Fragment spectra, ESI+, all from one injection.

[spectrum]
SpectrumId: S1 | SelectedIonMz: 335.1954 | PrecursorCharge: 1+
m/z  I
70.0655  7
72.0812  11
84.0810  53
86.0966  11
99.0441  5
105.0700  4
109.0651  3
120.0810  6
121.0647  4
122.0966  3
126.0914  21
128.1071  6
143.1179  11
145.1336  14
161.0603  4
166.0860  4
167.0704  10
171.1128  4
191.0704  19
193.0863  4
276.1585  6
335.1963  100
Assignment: By mass alone: 122.0966 C8H12N+, 120.0810 C8H10N+, 109.0651 C7H9O+, 105.0700 C8H9+, 86.0966 C5H12N+, 84.0810 C5H10N+, 72.0812 C4H10N+, 70.0655 C4H8N+. Often a marker: 86.0966 (leucine or isoleucine immonium), 84.0810 (lysine or pipecolate immonium); isomers are possible. Ranked ion formulas (unconfirmed): C18H27N2O4+ 0.29. Retention 127 s.

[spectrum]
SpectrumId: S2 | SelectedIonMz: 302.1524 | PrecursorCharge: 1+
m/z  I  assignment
70.0655  24  C4H8N+
84.0809  8  C5H10N+
86.0966  9  C5H12N+
95.0492  8  C6H7O+
99.0441  9  C5H7O2+
114.0551  22  C5H8NO2+
114.0914  7  C6H12NO+
116.0707  24  C5H10NO2+
125.0598  8  C7H9O2+
130.0652  11  C9H8N+
132.0809  24  C9H10N+
137.0599  7  C8H9O2+
144.0809  16  C10H10N+
151.0392  9  C8H7O3+
159.0919  100  C10H11N2+
170.0603  26  C11H8NO+
172.0757  6  C11H10NO+
187.1078  14  C8H15N2O3+
249.1123  9
267.1225  20
285.1232  61  C16H17N2O3+ (loss of NH3)
302.1489  8  C16H20N3O3+ precursor
Assignment: Tentatively trp-pro, NC(Cc1c[nH]c2ccccc12)C(=O)N1CCCC1C(=O)O or a related isomer (C16H19N3O3, [M+H]+). (p = 0.53). Retention 129 s.

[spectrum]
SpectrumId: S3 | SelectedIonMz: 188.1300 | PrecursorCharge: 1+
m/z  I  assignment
55.0548  11  C4H7+
79.0546  13  C6H7+
81.0702  16  C6H9+
83.0858  31  C6H11+
86.0966  14  C5H12N+
93.0701  11  C7H9+ (loss of C2H9NO3)
95.0856  14  C7H11+ (loss of C2H7NO3)
97.1014  29  C7H13+ (loss of C2H5NO3)
105.0701  52  C8H9+ (loss of CH9NO3)
107.0856  41  C8H11+ (loss of CH7NO3)
111.0806  9  C7H11O+ (loss of C2H7NO2)
123.0806  26
124.1123  12  C8H14N+ (loss of CH2O2 + H2O)
125.0962  48
128.1070  14  C7H14NO+ (loss of C2H4O2)
135.0806  33  C9H11O+ (loss of 2 H2O + NH3)
142.1229  24  C8H16NO+ (loss of CH2O2)
145.1337  14
153.0912  27  C9H13O2+ (loss of H2O + NH3)
170.1178  100  C9H16NO2+ (loss of H2O)
171.1018  9  C9H15O3+ (loss of NH3)
188.1263  13  C9H18NO3+ precursor
Assignment: Likely formula C9H17NO3 ([M+H]+, ion C9H18NO3+). (p = 0.85). Retention 129 s.

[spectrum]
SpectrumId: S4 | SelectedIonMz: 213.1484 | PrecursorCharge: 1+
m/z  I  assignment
71.0495  43  C4H7O+
93.0700  61  C7H9+
95.0856  68  C7H11+
99.0441  60  C5H7O2+
107.0492  50  C7H7O+
107.0856  59  C8H11+
109.0649  37  C7H9O+
109.1012  33  C8H13+
119.0856  41  C9H11+ (loss of C3H10O3)
125.0962  30
135.0806  36  C9H11O+ (loss of C3H10O2)
135.1168  75  C10H15+ (loss of C2H6O3)
137.0962  81  C9H13O+ (loss of C3H8O2)
153.0912  72  C9H13O2+ (loss of C3H8O)
155.0706  38  C8H11O3+ (loss of C4H10)
155.1069  64  C9H15O2+ (loss of C3H6O)
159.1169  52  C12H15+ (loss of 3 H2O)
167.0705  100
169.0860  35  C9H13O3+ (loss of C3H8)
177.0913  35
177.1275  59  C12H17O+ (loss of 2 H2O)
195.1017  49
Assignment: Likely formula C12H20O3 ([M+H]+, ion C12H21O3+). (p = 0.98). Retention 132 s.

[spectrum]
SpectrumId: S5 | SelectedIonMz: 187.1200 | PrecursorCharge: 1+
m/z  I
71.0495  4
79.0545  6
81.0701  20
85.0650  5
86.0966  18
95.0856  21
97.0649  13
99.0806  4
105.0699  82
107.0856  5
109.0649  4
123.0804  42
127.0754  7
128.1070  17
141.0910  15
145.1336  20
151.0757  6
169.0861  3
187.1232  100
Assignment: Likely formula C12H14N2 ([M+H]+, ion C12H15N2+). Retention 132 s.

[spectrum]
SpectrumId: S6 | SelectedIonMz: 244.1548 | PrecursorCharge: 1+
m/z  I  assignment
71.0495  9  C4H7O+
95.0855  10  C7H11+
99.0442  18  C5H7O2+
105.0699  20  C8H9+
121.0648  17  C8H9O+
123.0805  22
133.1012  10
141.0910  11  C8H13O2+
153.0910  16  C9H13O2+ (loss of C3H9NO2)
165.0910  20  C10H13O2+ (loss of C2H9NO2)
169.0860  100  C9H13O3+ (loss of C3H9NO)
177.0223  13
183.1017  71  C10H15O3+ (loss of C2H7NO)
188.1185  28
189.0911  19
193.0862  10
193.1223  15
195.0330  8
211.0968  20
211.1327  21
228.1499  11
229.1071  41
Assignment: Likely formula C12H18O4 ([M+NH4]+, ion C12H22NO4+). (p = 0.73). Retention 132 s.

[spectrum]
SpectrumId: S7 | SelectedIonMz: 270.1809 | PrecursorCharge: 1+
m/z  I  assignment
93.0700  4  C7H9+
95.0493  4  C6H7O+
95.0856  4  C7H11+
99.0441  6  C5H7O2+
105.0699  5  C8H9+
107.0855  4  C8H11+
109.0648  6  C7H9O+
114.0663  84  C4H8N3O+
123.0804  4
125.0960  4
127.0754  4  C7H11O2+
135.0804  6  C9H11O+
139.1118  4  C9H15O+
156.0115  7
206.1654  4  C12H20N3+ (loss of CH2O2 + H2O)
211.0049  4
229.0157  7
234.1603  6  C13H20N3O+ (loss of 2 H2O)
247.0264  52
248.0289  4
252.1708  52  C13H22N3O2+ (loss of H2O)
270.1811  100  C13H24N3O3+ precursor
Assignment: Ion formula C13H24N3O3+; adduct and structure open. A better scan would help confirm this. (p = 0.91). Retention 138 s.

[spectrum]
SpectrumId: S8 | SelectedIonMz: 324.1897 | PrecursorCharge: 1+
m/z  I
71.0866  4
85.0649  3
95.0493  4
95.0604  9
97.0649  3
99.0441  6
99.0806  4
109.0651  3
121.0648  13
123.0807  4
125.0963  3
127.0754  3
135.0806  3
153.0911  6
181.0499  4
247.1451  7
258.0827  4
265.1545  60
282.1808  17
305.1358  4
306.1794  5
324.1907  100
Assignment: By mass alone: 109.0651 C7H9O+, 95.0604 C5H7N2+, 95.0493 C6H7O+. Ranked ion formulas (unconfirmed): C14H27N3NaO4+ 0.10. Retention 141 s.

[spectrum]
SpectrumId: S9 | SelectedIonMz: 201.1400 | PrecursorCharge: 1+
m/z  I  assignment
71.0495  2
93.0700  2  C7H9+
95.0856  3  C7H11+
97.0761  3  C5H9N2+
105.0699  44  C8H9+ (loss of C5H8N2)
109.1012  3  C8H13+ (loss of C5H4N2)
119.0856  13  C9H11+ (loss of C4H6N2)
137.0961  14
143.1067  11
147.0805  3
155.1069  2
165.0911  3
167.1067  5
183.1016  2
201.1386  100  C13H17N2+ precursor
Assignment: Tentative composition C13H17N2+. (p = 0.63). Retention 142 s.

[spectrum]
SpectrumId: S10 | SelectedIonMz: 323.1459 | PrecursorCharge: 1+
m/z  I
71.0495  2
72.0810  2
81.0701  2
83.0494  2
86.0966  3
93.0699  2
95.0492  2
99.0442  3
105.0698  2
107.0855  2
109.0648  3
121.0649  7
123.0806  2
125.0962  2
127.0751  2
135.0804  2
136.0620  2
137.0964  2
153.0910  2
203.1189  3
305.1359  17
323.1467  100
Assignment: Mass differences fit H2O to 305.1359. By mass alone: 137.0964 C9H13O+, 107.0855 C8H11+, 105.0698 C8H9+, 93.0699 C7H9+, 86.0966 C5H12N+, 83.0494 C5H7O+, 81.0701 C6H9+, 72.0810 C4H10N+, 71.0495 C4H7O+. Often a marker: 86.0966 (leucine or isoleucine immonium); isomers are possible. Ranked ion formulas (unconfirmed): C12H23N2O8+ 0.32. Retention 144 s.

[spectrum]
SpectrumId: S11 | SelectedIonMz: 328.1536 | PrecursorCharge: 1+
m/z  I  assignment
93.0700  8  C7H9+
107.0492  12  C7H7O+
121.0648  84  C8H9O+
174.0915  5  C11H12NO+
191.0703  16  C11H11O3+
208.0970  38  C11H14NO3+
273.1121  9  C16H17O4+ (loss of C3H5N)
328.1542  100  C19H22NO4+ precursor
Assignment: [M+H]+ of C19H21NO4; best candidate, uncertain: COc1cc(C=CC=NCCc2ccc(O)cc2)cc(OC)c1O. (p = 0.53). Retention 145 s.
Possible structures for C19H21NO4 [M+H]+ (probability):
- COc1cc(C=CC=NCCc2ccc(O)cc2)cc(OC)c1O, p=53%
- none of these, p=47%

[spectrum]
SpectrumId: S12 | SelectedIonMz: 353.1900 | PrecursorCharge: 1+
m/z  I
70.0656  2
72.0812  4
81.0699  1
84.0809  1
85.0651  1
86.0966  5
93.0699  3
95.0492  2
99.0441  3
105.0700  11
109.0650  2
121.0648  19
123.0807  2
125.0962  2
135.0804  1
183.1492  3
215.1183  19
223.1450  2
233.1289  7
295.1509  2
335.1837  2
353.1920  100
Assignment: By mass alone: 109.0650 C7H9O+, 105.0700 C8H9+, 93.0699 C7H9+, 86.0966 C5H12N+, 85.0651 C5H9O+, 84.0809 C5H10N+, 81.0699 C6H9+, 72.0812 C4H10N+, 70.0656 C4H8N+. Often a marker: 86.0966 (leucine or isoleucine immonium); isomers are possible. Ranked ion formulas (unconfirmed): C18H29N2O3S+ 0.14. Retention 146 s.

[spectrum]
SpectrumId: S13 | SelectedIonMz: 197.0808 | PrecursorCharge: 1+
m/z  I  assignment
71.0495  18  C4H7O+
81.0701  16  C6H9+
93.0700  19  C7H9+
95.0492  20  C6H7O+
105.0700  15  C8H9+ (loss of C2H4O4)
107.0856  28  C8H11+ (loss of C2H2O4)
109.0649  25  C7H9O+ (loss of C3H4O3)
119.0857  19  C9H11+ (loss of CH2O4)
125.0599  13  C7H9O2+ (loss of C3H4O2)
133.1012  40
135.1169  35
137.0598  33  C8H9O2+ (loss of C2H4O2)
137.0962  24
140.0469  34  C7H8O3+•
151.0393  28  C8H7O3+ (loss of C2H6O)
151.0756  39  C9H11O2+ (loss of CH2O2)
151.1118  18
155.0704  64  C8H11O3+ (loss of C2H2O)
161.0963  37
179.0713  21  C10H11O3+ (loss of H2O)
179.1068  100
197.0810  24  C10H13O4+ precursor
Assignment: Likely formula C10H12O4 ([M+H]+, ion C10H13O4+). (p = 0.75). Retention 147 s.

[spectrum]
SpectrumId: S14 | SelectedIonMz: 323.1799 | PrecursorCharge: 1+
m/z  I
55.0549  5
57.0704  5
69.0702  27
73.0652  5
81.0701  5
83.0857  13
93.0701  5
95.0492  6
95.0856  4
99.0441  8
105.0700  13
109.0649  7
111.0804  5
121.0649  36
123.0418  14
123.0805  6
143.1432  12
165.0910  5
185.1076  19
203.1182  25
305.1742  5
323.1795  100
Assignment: By mass alone: 105.0700 C8H9+, 95.0856 C7H11+, 93.0701 C7H9+, 83.0857 C6H11+, 81.0701 C6H9+, 73.0652 C4H9O+, 69.0702 C5H9+, 57.0704 C4H9+, 55.0549 C4H7+. Ranked ion formulas (unconfirmed): C17H27N2O2S+ 0.09. Retention 157 s.

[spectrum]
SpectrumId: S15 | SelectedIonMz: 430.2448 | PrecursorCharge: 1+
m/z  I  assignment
81.0701  8  C6H9+
84.0810  7  C5H10N+ tetrahydropyridinium (piperidine type)
99.0441  7  C5H7O2+
102.0915  8  C5H12NO+
115.0390  12  C5H7O3+ (*C(=O)CCC(=O)OC)
123.1169  26  C9H15+
159.0655  27  C7H11O4+ (*CCOC(=O)CCC(=O)OC)
176.0918  5  C7H14NO4+
216.1234  100  C10H18NO4+
430.2438  26  C21H36NO8+ precursor
Assignment: [M+H]+ of C21H35NO8, probably COC(=O)CCC(=O)OCCN1C(C)(C)CC(OC(=O)CCC(=O)OC)CC1(C)C. Likely class: Carboxylic acids and derivatives. (p = 0.77). Retention 157 s.
Possible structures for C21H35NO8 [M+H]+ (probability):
- COC(=O)CCC(=O)OCCN1C(C)(C)CC(OC(=O)CCC(=O)OC)CC1(C)C, p=77%
- none of these, p=23%

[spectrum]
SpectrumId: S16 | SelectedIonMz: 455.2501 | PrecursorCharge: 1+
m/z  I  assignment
57.0704  18  C4H9+
67.0546  4  C5H7+
69.0339  6  C4H5O+
69.0703  76  C5H9+
83.0857  40  C6H11+
85.0286  8  C4H5O2+
87.0442  5  C4H7O2+
97.0285  11  C5H5O2+
115.0391  14  C5H7O3+
125.1326  14  C9H17+
133.0495  8  C5H9O4+
143.1432  100  C9H19O+
161.1538  7  C9H21O2+
447.3474  4
Assignment: Likely formula C20H38O11 ([M+H]+, ion C20H39O11+). Likely class: Fatty Acyls. (p = 0.86). Retention 158 s.

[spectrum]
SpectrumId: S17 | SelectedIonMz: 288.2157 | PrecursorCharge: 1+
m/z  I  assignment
81.0701  41  C6H9+
93.0699  34  C7H9+
95.0857  31  C7H11+
99.0439  34  C5H7O2+
105.0700  45  C8H9+
107.0858  41  C8H11+
109.0650  41  C7H9O+
111.0805  55  C7H11O+
121.0647  38  C8H9O+
123.0803  32
125.0598  34  C7H9O2+
125.0962  34
127.0753  33  C7H11O2+
128.0708  53
167.1068  43
174.0765  41  C7H12NO4+
207.1383  52  C13H19O2+ (loss of C2H11NO2)
209.1176  57
225.1483  50  C13H21O3+ (loss of C2H9NO)
235.1331  51
253.1439  100
270.1421  34
Assignment: Tentative composition C15H30NO4+. A better scan would help confirm this. (p = 0.73). Retention 159 s.

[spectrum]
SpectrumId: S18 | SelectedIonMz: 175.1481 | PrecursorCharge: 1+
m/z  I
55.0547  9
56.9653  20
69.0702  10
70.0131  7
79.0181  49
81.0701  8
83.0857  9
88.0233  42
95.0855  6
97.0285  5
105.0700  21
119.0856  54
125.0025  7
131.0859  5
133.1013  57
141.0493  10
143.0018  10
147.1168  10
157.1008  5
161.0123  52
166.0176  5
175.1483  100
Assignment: Ion formula C13H19+; adduct and structure open. Retention 162 s.

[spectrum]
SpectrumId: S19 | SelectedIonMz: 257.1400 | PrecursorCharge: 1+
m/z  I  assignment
71.0495  53  C4H7O+
81.0701  100  C6H9+
93.0700  36  C7H9+
95.0858  36  C7H11+
99.0441  95  C5H7O2+
105.0701  47  C8H9+
107.0856  45  C8H11+
109.0650  75  C7H9O+
111.0804  36  C7H11O+
119.0856  36  C9H11+
123.0805  47
125.0963  54
133.1012  37
137.0961  40  C9H13O+
141.0911  46  C8H13O2+
143.0704  47  C7H11O3+
151.0756  41  C9H11O2+
165.0912  75  C10H13O2+ (loss of C3H8O3)
179.1070  38  C11H15O2+ (loss of C2H6O3)
193.1588  47
205.1226  45
221.1537  69
Assignment: Likely formula C13H20O5 ([M+H]+, ion C13H21O5+). A better scan would help confirm this. (p = 0.80). Retention 163 s.

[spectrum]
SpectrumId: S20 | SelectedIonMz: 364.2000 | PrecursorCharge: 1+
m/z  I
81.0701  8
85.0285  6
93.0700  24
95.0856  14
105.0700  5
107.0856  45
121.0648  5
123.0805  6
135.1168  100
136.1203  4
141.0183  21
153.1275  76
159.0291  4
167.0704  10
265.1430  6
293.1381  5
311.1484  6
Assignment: By mass alone: 135.1168 C10H15+, 107.0856 C8H11+, 95.0856 C7H11+, 93.0700 C7H9+, 85.0285 C4H5O2+, 81.0701 C6H9+. Retention 164 s.

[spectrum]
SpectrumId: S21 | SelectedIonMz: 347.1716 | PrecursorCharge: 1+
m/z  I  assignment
71.0495  6  C4H7O+
81.0701  9  C6H9+
86.0965  6
93.0700  27  C7H9+
95.0492  6  C6H7O+
95.0856  17  C7H11+
99.0442  14  C5H7O2+
105.0699  6  C8H9+
107.0856  47  C8H11+
109.1013  6  C8H13+
121.0651  6  C8H9O+
123.0807  6
135.1168  100  C10H15+
141.0182  37  C6H5O4+
153.0917  7  C9H13O2+
153.1275  82  C10H17O+
159.1149  5
167.0705  8  C9H11O3+
171.1384  6  C10H19O2+
265.1436  6  C15H21O4+ (loss of CH6O4)
283.1535  6  C15H23O5+ (loss of CH2O2 + H2O)
293.1741  6
Assignment: Likely formula C16H26O8 ([M+H]+, ion C16H27O8+). (p = 0.82). Retention 164 s.

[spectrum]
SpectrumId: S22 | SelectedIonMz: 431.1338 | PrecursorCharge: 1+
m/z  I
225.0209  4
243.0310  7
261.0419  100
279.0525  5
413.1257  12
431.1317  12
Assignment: Not annotated. Retention 167 s.

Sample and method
Species: Homo sapiens
Mass spectrometer: Q Exactive
Preparation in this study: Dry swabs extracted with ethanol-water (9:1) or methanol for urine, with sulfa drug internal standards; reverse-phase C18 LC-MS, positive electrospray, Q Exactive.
Method: C18 positive ESI, Q Exactive
Material: vagina
Extract: ethanol-water (9:1)
Clinical group: healthy
Dataset: Amerindians UrbanizationGradient
MassIVE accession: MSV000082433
